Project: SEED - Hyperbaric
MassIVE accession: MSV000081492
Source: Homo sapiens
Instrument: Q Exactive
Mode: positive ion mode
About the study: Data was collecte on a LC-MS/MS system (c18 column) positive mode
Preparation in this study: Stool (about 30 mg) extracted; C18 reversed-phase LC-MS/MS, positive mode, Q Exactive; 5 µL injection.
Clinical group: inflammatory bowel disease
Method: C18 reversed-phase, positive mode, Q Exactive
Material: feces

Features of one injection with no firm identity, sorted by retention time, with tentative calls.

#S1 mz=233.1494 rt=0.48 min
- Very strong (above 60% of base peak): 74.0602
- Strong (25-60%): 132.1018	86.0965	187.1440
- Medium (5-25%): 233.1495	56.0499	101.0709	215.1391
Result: Ion C10H21N2O4+, likely [M+H]+ of C10H20N2O4; structure open. Class: Carboxylic acids and derivatives. Estimated probability 0.99.
Structure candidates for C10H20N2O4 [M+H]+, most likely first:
Threonylleucine, CC(C)CC(NC(=O)C(N)C(C)O)C(=O)O 0.30
Thr-Ile, CCC(C)C(NC(=O)C(N)C(C)O)C(=O)O 0.10
none of these 0.60
Peak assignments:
m/z 56.0499 C3H6N+ (loss of C7H15NO4)
m/z 74.0602 C3H8NO+ (loss of C7H13NO3)
m/z 86.0965 C5H12N+ (loss of C5H9NO4)
m/z 101.0709 C4H9N2O+ (loss of C6H12O3)
m/z 132.1018 C6H14NO2+ (loss of C4H7NO2)
m/z 187.1440 C9H19N2O2+ (loss of CH2O2)
m/z 215.1391 C10H19N2O3+ (loss of H2O)
m/z 233.1495 C10H21N2O4+ precursor

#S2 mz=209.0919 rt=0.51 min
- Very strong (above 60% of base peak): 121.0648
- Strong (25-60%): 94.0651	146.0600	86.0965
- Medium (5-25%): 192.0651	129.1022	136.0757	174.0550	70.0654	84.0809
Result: Likely Kynurenine, Nc1ccccc1C(=O)CC(N)C(=O)O (C10H12N2O3, [M+H]+). Estimated probability 0.84.
Structure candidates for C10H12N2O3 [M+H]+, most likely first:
Kynurenine, Nc1ccccc1C(=O)CC(N)C(=O)O 0.84
none of these 0.16
Peak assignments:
m/z 70.0654 C4H8N+ (loss of C6H5NO3)
m/z 84.0809 C5H10N+ (loss of C5H3NO3)
m/z 94.0651 C6H8N+ from *c1ccccc1N
m/z 121.0648 C8H9O+ (loss of C2H4N2O2)
m/z 136.0757 C8H10NO+ from *CC(=O)c1ccccc1N
m/z 146.0600 C9H8NO+ (loss of CH5NO2)
m/z 174.0550 C10H8NO2+ (loss of H2O + NH3)
m/z 192.0651 C10H10NO3+ (loss of NH3)

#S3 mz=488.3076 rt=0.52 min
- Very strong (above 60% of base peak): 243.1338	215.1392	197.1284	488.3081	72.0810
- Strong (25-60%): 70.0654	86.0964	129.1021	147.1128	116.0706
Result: Ion C22H42N5O7+, likely [M+H]+ of C22H41N5O7; structure open. Estimated probability 0.74.
Peak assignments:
m/z 70.0654 C4H8N+
m/z 72.0810 C4H10N+
m/z 86.0964 C5H12N+
m/z 116.0706 C5H10NO2+
m/z 129.1021 C6H13N2O+
m/z 147.1128 C6H15N2O2+
m/z 197.1284 C10H17N2O2+
m/z 215.1392 C10H19N2O3+
m/z 243.1338 C11H19N2O4+
m/z 488.3081 C22H42N5O7+ precursor

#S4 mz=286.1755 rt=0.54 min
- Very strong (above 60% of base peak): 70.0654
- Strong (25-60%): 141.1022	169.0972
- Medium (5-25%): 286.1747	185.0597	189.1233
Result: Tentatively Ala-Pro-Val, CC(N)C(=O)N1CCCC1C(=O)NC(C(=O)O)C(C)C or a related isomer (C13H23N3O4, [M+H]+). Estimated probability 0.63.
Structure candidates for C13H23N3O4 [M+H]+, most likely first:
Ala-Pro-Val, CC(N)C(=O)N1CCCC1C(=O)NC(C(=O)O)C(C)C 0.63
none of these 0.37
Peak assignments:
m/z 70.0654 C4H8N+
m/z 141.1022 C7H13N2O+ (loss of C6H11NO3)
m/z 169.0972 C8H13N2O2+ (loss of C5H11NO2)
m/z 189.1233 C8H17N2O3+ (loss of C5H7NO)
m/z 286.1747 C13H24N3O4+ precursor

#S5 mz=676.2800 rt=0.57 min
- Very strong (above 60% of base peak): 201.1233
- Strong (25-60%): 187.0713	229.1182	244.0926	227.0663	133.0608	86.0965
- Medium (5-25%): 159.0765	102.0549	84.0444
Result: Small ions: 159.0765 C6H11N2O3+, 102.0549 C4H8NO2+, 86.0965 C5H12N+, 84.0444 C4H6NO+. Often a marker: 86.0965 (leucine or isoleucine immonium), 84.0444 (glutamate or glutamine fragment); isomers are possible. No confident formula. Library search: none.

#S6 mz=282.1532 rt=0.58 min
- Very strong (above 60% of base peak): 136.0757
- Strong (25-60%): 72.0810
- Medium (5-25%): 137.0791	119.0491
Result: Small ions: 136.0757 C8H10NO+, 72.0810 C4H10N+. Often a marker: 136.0757 (tyrosine immonium); isomers are possible. No confident formula. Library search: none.

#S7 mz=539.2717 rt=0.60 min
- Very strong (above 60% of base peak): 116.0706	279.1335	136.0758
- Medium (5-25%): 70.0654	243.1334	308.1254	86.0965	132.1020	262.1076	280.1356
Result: Small ions: 136.0758 C8H10NO+, 132.1020 C6H14NO2+, 116.0706 C5H10NO2+, 86.0965 C5H12N+, 70.0654 C4H8N+. Often a marker: 136.0758 (tyrosine immonium), 70.0654 (proline immonium); isomers are possible. No confident formula. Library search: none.

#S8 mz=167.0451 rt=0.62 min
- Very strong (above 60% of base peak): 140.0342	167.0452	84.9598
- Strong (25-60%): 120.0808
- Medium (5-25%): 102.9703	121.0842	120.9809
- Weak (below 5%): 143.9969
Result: Likely calcium adduct ion: CaCH11N4O3+. Estimated probability 0.51.

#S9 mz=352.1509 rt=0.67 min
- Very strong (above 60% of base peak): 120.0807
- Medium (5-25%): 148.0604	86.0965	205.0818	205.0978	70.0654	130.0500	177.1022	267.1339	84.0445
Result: Likely Phe-Gly-Glu, NC(Cc1ccccc1)C(=O)NCC(=O)NC(CCC(=O)O)C(=O)O or a close isomer (C16H21N3O6, [M+H]+). Class: Polypeptides. Estimated probability 0.72.
Structure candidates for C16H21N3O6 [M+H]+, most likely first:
Phe-Gly-Glu, NC(Cc1ccccc1)C(=O)NCC(=O)NC(CCC(=O)O)C(=O)O 0.72
none of these 0.28
Peak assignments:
m/z 70.0654 C4H8N+
m/z 84.0445 C4H6NO+
m/z 86.0965 C5H12N+
m/z 120.0807 C8H10N+
m/z 130.0500 C5H8NO3+
m/z 148.0604 C5H10NO4+
m/z 177.1022 C10H13N2O+ (loss of C6H9NO5)
m/z 205.0818 C7H13N2O5+ (loss of C9H9NO)
m/z 205.0978 C11H13N2O2+ (loss of C5H9NO4)
m/z 267.1339 C13H19N2O4+ (loss of C3H3NO2)

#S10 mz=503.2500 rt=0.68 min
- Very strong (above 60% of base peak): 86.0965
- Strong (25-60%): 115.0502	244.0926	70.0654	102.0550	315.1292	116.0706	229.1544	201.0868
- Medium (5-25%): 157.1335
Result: Small ions: 157.1335 C8H17N2O+, 116.0706 C5H10NO2+, 115.0502 C4H7N2O2+, 102.0550 C4H8NO2+, 86.0965 C5H12N+, 70.0654 C4H8N+. Often a marker: 86.0965 (leucine or isoleucine immonium), 70.0654 (proline immonium); isomers are possible. Candidate ion formulas, none certain: C25H35N4O7+, score 0.21. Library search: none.

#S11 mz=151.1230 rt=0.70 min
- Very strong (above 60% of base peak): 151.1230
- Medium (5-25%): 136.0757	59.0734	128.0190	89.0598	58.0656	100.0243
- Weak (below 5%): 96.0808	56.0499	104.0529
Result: Ion formula probably C9H15N2+.

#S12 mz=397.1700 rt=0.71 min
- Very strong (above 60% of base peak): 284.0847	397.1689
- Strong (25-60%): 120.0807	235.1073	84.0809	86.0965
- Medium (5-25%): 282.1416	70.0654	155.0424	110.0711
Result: Small ions: 120.0807 C8H10N+, 110.0711 C5H8N3+, 86.0965 C5H12N+, 84.0809 C5H10N+, 70.0654 C4H8N+. Often a marker: 120.0807 (phenylalanine immonium), 86.0965 (leucine or isoleucine immonium), 84.0809 (lysine or pipecolate immonium); isomers are possible. No confident formula. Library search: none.

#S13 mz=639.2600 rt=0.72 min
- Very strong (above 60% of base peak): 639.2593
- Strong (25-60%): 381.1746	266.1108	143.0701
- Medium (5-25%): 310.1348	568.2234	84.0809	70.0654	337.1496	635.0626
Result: Ion C25H40N6NaO12+, likely [M+Na]+ of C25H40N6O12; structure open. Class: Polypeptides. This ion alone may not settle the call. Estimated probability 0.89.
Peak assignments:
m/z 70.0654 C4H8N+
m/z 84.0809 C5H10N+
m/z 143.0701 C7H11O3+
m/z 266.1108 C10H17N3NaO4+
m/z 639.2593 C25H40N6NaO12+ precursor

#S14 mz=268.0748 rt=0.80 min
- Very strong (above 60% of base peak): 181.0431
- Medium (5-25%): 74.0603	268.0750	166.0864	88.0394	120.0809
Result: Tentatively COc1ccc2nc(SCC(N)C(=O)O)[nH]c2c1 (C11H13N3O3S, [M+H]+). Estimated probability 0.68.
Structure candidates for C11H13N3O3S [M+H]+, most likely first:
COc1ccc2nc(SCC(N)C(=O)O)[nH]c2c1 0.68
none of these 0.32
Peak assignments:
m/z 74.0603 C3H8NO+ (loss of C8H6N2O2S)
m/z 88.0394 C3H6NO2+ (loss of C8H8N2OS)
m/z 120.0809 C8H10N+ (loss of C3H4N2O3S)
m/z 166.0864 C9H12NO2+ (loss of C2H2N2OS)
m/z 181.0431 C8H9N2OS+ (loss of C3H5NO2)
m/z 268.0750 C11H14N3O3S+ precursor

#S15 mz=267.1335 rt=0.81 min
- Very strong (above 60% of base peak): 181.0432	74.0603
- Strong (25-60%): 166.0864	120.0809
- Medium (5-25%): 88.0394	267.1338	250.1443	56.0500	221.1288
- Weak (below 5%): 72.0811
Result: Composition C13H19N2O4+; not identified further. Class: Carboxylic acids and derivatives. A better scan would help confirm this. Estimated probability 0.95.
Peak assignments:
m/z 56.0500 C3H6N+
m/z 72.0811 C4H10N+ (loss of C9H9NO4)
m/z 74.0603 C3H8NO+ (loss of C10H11NO3)
m/z 88.0394 C3H6NO2+ (loss of C10H13NO2)
m/z 120.0809 C8H10N+ (loss of C5H9NO4)
m/z 166.0864 C9H12NO2+ (loss of C4H7NO2)
m/z 221.1288 C12H17N2O2+ (loss of CH2O2)
m/z 267.1338 C13H19N2O4+ precursor

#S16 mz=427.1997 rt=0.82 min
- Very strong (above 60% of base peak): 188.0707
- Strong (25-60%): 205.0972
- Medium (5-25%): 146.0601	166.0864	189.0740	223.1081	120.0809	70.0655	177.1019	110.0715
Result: Small ions: 120.0809 C8H10N+, 110.0715 C5H8N3+, 70.0655 C4H8N+. No confident formula. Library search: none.

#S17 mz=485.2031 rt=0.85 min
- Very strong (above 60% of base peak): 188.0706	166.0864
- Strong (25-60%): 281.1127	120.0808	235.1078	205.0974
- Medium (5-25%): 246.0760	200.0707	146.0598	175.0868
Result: Ion C24H29N4O7+, likely [M+H]+ of C24H28N4O7; structure open. Estimated probability 0.78.
Structure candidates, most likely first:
NC(Cc1ccccc1)C(=O)NCC(=O)NC(CC(=O)O)C(=O)NC(Cc1ccccc1)C(=O)O as [M+H]+ (in silico) 0.06
O=C(O)CC(NC(Cc1c[nH]c2ccccc12)C(=O)O)C(=O)NC(Cc1ccccc1)C(=O)O as [M+NH4]+ (in silico) 0.05
none of these 0.89
Peak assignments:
m/z 120.0808 C8H10N+
m/z 146.0598 C9H8NO+
m/z 166.0864 C9H12NO2+
m/z 175.0868 C10H11N2O+
m/z 188.0706 C11H10NO2+
m/z 200.0707 C12H10NO2+
m/z 205.0974 C11H13N2O2+
m/z 235.1078 C12H15N2O3+
m/z 246.0760 C13H12NO4+
m/z 281.1127 C13H17N2O5+

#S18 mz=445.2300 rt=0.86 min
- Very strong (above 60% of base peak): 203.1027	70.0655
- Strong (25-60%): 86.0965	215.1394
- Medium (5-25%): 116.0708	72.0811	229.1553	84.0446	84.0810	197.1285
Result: Ion C19H33N4O8+, likely [M+H]+ of C19H32N4O8; structure open. Estimated probability 0.76.
Peak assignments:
m/z 70.0655 C4H8N+
m/z 72.0811 C4H10N+
m/z 84.0446 C4H6NO+
m/z 84.0810 C5H10N+
m/z 86.0965 C5H12N+
m/z 116.0708 C5H10NO2+
m/z 197.1285 C10H17N2O2+
m/z 203.1027 C8H15N2O4+
m/z 215.1394 C10H19N2O3+
m/z 229.1553 C11H21N2O3+

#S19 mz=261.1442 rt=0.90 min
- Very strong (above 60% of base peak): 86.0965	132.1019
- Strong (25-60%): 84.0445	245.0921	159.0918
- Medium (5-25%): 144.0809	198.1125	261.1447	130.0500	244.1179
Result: Tentatively gamma-Glutamylleucine, CC(C)CC(NC(=O)CCC(N)C(=O)O)C(=O)O or a related isomer (C11H20N2O5, [M+H]+). Class: Carboxylic acids and derivatives. Estimated probability 0.52.
Structure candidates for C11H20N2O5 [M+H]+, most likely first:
gamma-Glutamylleucine, CC(C)CC(NC(=O)CCC(N)C(=O)O)C(=O)O 0.52
gamma-Glu-Ile, CCC(C)C(NC(=O)CCC(N)C(=O)O)C(=O)O 0.05
none of these 0.43
Peak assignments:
m/z 84.0445 C4H6NO+ (loss of C7H15NO4)
m/z 86.0965 C5H12N+ (loss of C6H9NO5)
m/z 130.0500 C5H8NO3+ (loss of C6H13NO2)
m/z 132.1019 C6H14NO2+ (loss of C5H7NO3)
m/z 144.0809 C10H10N+ (loss of CH11NO5)
m/z 159.0918 C10H11N2+ (loss of CH10O5)
m/z 198.1125 C10H16NO3+ (loss of CH5NO2)
m/z 244.1179 C11H18NO5+ (loss of NH3)
m/z 261.1447 C11H21N2O5+ precursor

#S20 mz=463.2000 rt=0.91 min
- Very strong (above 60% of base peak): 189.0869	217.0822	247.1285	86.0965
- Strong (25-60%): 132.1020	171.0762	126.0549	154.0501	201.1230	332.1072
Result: Small ions: 171.0762 C7H11N2O3+, 154.0501 C7H8NO3+, 132.1020 C6H14NO2+, 126.0549 C6H8NO2+, 86.0965 C5H12N+. Often a marker: 86.0965 (leucine or isoleucine immonium); isomers are possible. Candidate ion formulas, none certain: C22H31N4O5S+, score 0.18. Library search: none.

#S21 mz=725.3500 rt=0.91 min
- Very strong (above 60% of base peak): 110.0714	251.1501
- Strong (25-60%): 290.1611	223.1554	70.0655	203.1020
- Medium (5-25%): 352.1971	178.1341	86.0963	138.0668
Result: Small ions: 110.0714 C5H8N3+, 86.0963 C5H12N+, 70.0655 C4H8N+. Often a marker: 110.0714 (histidine immonium), 86.0963 (leucine or isoleucine immonium), 70.0655 (proline immonium); isomers are possible. No confident formula. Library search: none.

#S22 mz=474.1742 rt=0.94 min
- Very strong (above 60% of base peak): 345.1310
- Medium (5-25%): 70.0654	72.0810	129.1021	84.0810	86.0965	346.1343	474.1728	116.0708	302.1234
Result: Tentatively Folinic acid, Nc1nc(=O)c2c([nH]1)NCC(CNc1ccc(C(=O)NC(CCC(=O)O)C(=O)O)cc1)N2C=O (C20H23N7O7, [M+H]+). Estimated probability 0.50.
Structure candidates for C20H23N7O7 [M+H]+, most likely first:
Folinic acid, Nc1nc(=O)c2c([nH]1)NCC(CNc1ccc(C(=O)NC(CCC(=O)O)C(=O)O)cc1)N2C=O 0.50
10-Formyltetrahydrofolate, Nc1nc2c(c(=O)[nH]1)NC(CN(C=O)c1ccc(C(=O)NC(CCC(=O)O)C(=O)O)cc1)CN2 0.12
Nc1nc(O)c2c(n1)NC(CNc1ccc(C(=O)NC(CCC(=O)O)C(=O)O)cc1)CN2C=O 0.07
CN1C(=O)c2nc(N)nc(=O)n2CC1CNc1ccc(C(=O)NC(CCC(=O)O)C(=O)O)cc1 0.05
Nc1nc2c(c(=O)[nH]1)NC(CNc1ccc(C(=O)NC(CCC(=O)O)C(=O)O)cc1)CN2C=O 0.05
none of these 0.21
Peak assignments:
m/z 70.0654 C4H8N+
m/z 72.0810 C4H10N+
m/z 84.0810 C5H10N+
m/z 86.0965 C5H12N+
m/z 116.0708 C5H10NO2+
m/z 129.1021 C6H13N2O+
m/z 302.1234 C13H20NO7+ (loss of C7H4N6)
m/z 345.1310 C15H17N6O4+ (loss of C5H7NO3)
m/z 474.1728 C20H24N7O7+ precursor

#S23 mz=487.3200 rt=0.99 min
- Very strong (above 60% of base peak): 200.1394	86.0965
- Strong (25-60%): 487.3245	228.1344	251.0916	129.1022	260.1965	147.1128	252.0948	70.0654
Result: Small ions: 147.1128 C6H15N2O2+, 129.1022 C6H13N2O+, 86.0965 C5H12N+, 70.0654 C4H8N+. Often a marker: 86.0965 (leucine or isoleucine immonium), 70.0654 (proline immonium); isomers are possible. No confident formula. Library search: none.

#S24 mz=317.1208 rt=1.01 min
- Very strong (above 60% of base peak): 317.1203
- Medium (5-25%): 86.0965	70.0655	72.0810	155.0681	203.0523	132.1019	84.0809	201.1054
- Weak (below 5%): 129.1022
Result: Mass differences fit C6H10O5 to 155.0681. Small ions: 132.1019 C6H14NO2+, 129.1022 C6H13N2O+, 86.0965 C5H12N+, 84.0809 C5H10N+, 72.0810 C4H10N+, 70.0655 C4H8N+. Often a marker: 86.0965 (leucine or isoleucine immonium), 84.0809 (lysine or pipecolate immonium), 70.0655 (proline immonium); isomers are possible. No confident formula. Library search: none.

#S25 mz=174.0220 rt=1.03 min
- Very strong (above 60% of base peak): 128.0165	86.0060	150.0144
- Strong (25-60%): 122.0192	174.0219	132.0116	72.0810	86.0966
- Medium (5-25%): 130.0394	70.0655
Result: Composition C6H8NO3S+; not identified further.

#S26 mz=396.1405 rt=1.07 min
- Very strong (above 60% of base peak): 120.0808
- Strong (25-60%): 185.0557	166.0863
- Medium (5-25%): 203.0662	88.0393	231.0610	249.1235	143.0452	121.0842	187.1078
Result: Tentatively Asp-Asp-Phe, NC(CC(=O)O)C(=O)NC(CC(=O)O)C(=O)NC(Cc1ccccc1)C(=O)O or a related isomer (C17H21N3O8, [M+H]+). Class: Polypeptides. Estimated probability 0.54.
Structure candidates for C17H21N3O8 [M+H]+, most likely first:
Asp-Asp-Phe, NC(CC(=O)O)C(=O)NC(CC(=O)O)C(=O)NC(Cc1ccccc1)C(=O)O 0.54
none of these 0.46
Peak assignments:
m/z 88.0393 C3H6NO2+
m/z 120.0808 C8H10N+
m/z 143.0452 C5H7N2O3+
m/z 166.0863 C9H12NO2+
m/z 185.0557 C7H9N2O4+
m/z 187.1078 C8H15N2O3+
m/z 203.0662 C7H11N2O5+ (loss of C10H11NO3)
m/z 231.0610 C8H11N2O6+ (loss of C9H11NO2)
m/z 249.1235 C13H17N2O3+ (loss of C4H5NO5)

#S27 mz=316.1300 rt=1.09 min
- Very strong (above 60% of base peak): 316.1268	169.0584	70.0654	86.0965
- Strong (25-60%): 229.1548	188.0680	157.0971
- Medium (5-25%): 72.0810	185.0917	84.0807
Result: Small ions: 157.0971 C7H13N2O2+, 86.0965 C5H12N+, 84.0807 C5H10N+, 72.0810 C4H10N+, 70.0654 C4H8N+. Often a marker: 86.0965 (leucine or isoleucine immonium), 84.0807 (lysine or pipecolate immonium), 70.0654 (proline immonium); isomers are possible. No confident formula. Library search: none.

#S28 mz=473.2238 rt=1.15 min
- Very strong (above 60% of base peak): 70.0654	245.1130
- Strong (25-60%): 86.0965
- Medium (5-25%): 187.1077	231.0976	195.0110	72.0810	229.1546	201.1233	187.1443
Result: Composition C20H33N4O9+; not identified further. Class: Polypeptides. A better scan would help confirm this. Estimated probability 0.97.
Peak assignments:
m/z 70.0654 C4H8N+
m/z 72.0810 C4H10N+
m/z 86.0965 C5H12N+
m/z 187.1077 C8H15N2O3+
m/z 187.1443 C9H19N2O2+
m/z 201.1233 C9H17N2O3+
m/z 229.1546 C11H21N2O3+
m/z 231.0976 C9H15N2O5+
m/z 245.1130 C10H17N2O5+

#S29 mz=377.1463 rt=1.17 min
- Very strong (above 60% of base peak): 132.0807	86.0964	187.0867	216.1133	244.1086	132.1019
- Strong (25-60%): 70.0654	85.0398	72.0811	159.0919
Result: Small ions: 159.0919 C10H11N2+, 132.1019 C6H14NO2+, 132.0807 C9H10N+, 86.0964 C5H12N+, 85.0398 C3H5N2O+, 72.0811 C4H10N+, 70.0654 C4H8N+. Often a marker: 159.0919 (tryptophan immonium), 86.0964 (leucine or isoleucine immonium), 70.0654 (proline immonium); isomers are possible. No confident formula. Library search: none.

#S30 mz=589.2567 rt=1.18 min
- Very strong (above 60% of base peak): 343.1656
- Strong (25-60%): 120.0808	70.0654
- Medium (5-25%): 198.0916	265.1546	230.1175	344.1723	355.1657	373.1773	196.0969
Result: Ion formula probably C26H41N2O13+. Estimated probability 0.65.
Peak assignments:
m/z 70.0654 C4H8N+
m/z 120.0808 C8H10N+
m/z 196.0969 C10H14NO3+
m/z 198.0916 C13H12NO+
m/z 230.1175 C14H16NO2+
m/z 265.1546 C14H21N2O3+
m/z 344.1723 C19H24N2O4+•

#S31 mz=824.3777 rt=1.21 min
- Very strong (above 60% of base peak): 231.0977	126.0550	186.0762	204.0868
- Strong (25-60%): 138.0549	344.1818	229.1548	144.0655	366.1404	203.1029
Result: Small ions: 144.0655 C6H10NO3+, 138.0549 C7H8NO2+, 126.0550 C6H8NO2+. No confident formula. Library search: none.

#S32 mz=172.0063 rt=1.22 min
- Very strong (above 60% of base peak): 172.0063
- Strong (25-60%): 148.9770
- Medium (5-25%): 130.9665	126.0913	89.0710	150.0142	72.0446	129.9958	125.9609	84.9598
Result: Ion formula probably C6H6NO3S+. This ion alone may not settle the call.

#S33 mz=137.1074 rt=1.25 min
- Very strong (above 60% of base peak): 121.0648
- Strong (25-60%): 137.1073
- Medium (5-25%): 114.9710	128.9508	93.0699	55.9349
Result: Small ions: 93.0699 C7H9+. No confident formula. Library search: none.

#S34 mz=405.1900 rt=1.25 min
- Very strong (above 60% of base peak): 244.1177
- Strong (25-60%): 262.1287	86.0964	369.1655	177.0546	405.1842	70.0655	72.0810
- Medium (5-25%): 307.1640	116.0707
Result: Small ions: 116.0707 C5H10NO2+, 86.0964 C5H12N+, 72.0810 C4H10N+, 70.0655 C4H8N+. Often a marker: 86.0964 (leucine or isoleucine immonium), 70.0655 (proline immonium); isomers are possible. No confident formula. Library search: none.
